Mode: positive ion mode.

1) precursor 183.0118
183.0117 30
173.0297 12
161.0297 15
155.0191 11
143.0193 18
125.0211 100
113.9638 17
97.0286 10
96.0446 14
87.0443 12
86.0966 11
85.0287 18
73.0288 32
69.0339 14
Small ions: 85.0287 C4H5O2+. No formula scored well. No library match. tR 16 s.

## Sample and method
Sample origin: Homo sapiens
Instrument: Q Exactive
Sample: extract: ethanol-water (9:1); time: day 1; method: C18 reverse phase, positive ESI, Q Exactive; material: feces
Keywords: SEED, untargeted metabolomics, fecal
Repository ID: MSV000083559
